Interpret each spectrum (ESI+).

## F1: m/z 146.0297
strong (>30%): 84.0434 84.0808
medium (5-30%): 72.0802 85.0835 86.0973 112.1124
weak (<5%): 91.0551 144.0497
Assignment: Unassigned. Observed at 13 s.

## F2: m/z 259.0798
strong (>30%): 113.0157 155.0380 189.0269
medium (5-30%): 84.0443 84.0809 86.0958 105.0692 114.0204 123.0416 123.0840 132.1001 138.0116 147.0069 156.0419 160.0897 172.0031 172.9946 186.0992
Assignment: Likely N=C(N)CCSCc1csc(N=C(N)N)n1 (C8H14N6S2, [M+H]+). Likely class: Azoles. Confidence 0.75. Observed at 45 s.
Possible structures for C8H14N6S2 [M+H]+ (probability): N=C(N)CCSCc1csc(N=C(N)N)n1, p=0.75 | none of these, p=0.25
Annotated peaks: 84.0809 C5H10N+ | 86.0958 C5H12N+ | 138.0116 C5H4N3S+ | 155.0380 C5H7N4S+ | 160.0897 C6H14N3S+ | 172.9946 C4H5N4S2+ | 189.0269 C5H9N4S2+

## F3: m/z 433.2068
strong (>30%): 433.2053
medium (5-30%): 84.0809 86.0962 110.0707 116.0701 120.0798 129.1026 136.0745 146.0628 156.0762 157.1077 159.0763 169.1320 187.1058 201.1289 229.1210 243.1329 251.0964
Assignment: By mass alone: 159.0763 C6H11N2O3+, 157.1077 C6H13N4O+, 156.0762 C6H10N3O2+, 129.1026 C6H13N2O+, 120.0798 C8H10N+, 116.0701 C5H10NO2+, 110.0707 C5H8N3+, 86.0962 C5H12N+, 84.0809 C5H10N+. Possible markers: 120.0798 (phenylalanine immonium), 110.0707 (histidine immonium), 86.0962 (leucine or isoleucine immonium). Observed at 172 s.

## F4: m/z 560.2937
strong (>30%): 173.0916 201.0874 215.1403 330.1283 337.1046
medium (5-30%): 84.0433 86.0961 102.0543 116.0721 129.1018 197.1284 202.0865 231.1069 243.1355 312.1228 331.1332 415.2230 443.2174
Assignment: Ion formula probably C24H42N5O10+. Confidence 0.54. Observed at 175 s.
Annotated peaks: 86.0961 C5H12N+ | 102.0543 C4H8NO2+ | 129.1018 C6H13N2O+ | 173.0916 C7H13N2O3+ | 197.1284 C10H17N2O2+ | 201.0874 C8H13N2O4+ | 202.0865 C12H12NO2+ | 215.1403 C13H17N3+• | 330.1283 C13H20N3O7+ | 415.2230 C23H31N2O5+

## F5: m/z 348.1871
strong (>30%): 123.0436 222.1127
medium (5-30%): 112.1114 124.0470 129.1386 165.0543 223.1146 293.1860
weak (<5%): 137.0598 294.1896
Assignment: By mass alone: 129.1386 C7H17N2+, 112.1114 C7H14N+. Observed at 196 s.

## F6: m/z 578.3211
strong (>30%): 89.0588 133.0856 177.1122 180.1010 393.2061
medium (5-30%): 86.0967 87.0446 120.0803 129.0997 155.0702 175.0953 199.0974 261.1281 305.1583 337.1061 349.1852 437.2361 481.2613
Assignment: By mass alone: 120.0803 C8H10N+, 89.0588 C4H9O2+, 87.0446 C4H7O2+, 86.0967 C5H12N+. Possible markers: 89.0588 (polyethylene glycol unit). Observed at 229 s.

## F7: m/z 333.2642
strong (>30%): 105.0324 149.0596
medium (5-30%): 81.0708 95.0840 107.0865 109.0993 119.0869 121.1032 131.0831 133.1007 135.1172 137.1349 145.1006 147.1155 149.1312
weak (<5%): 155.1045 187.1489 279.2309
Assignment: By mass alone: 133.1007 C10H13+. Observed at 296 s.

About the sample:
Species: Homo sapiens
Instrument: maXis
Study design: Human fecal samples were collected at baseline and after ketone supplementation added to a ketogenic diet. The untargeted metabolomics design compares the same participants before and after supplementation.
Preparation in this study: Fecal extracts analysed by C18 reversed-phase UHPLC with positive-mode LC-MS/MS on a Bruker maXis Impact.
Material: feces
Method: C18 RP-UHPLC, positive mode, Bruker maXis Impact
Treatment: baseline before ketone supplementation
Time: baseline
Data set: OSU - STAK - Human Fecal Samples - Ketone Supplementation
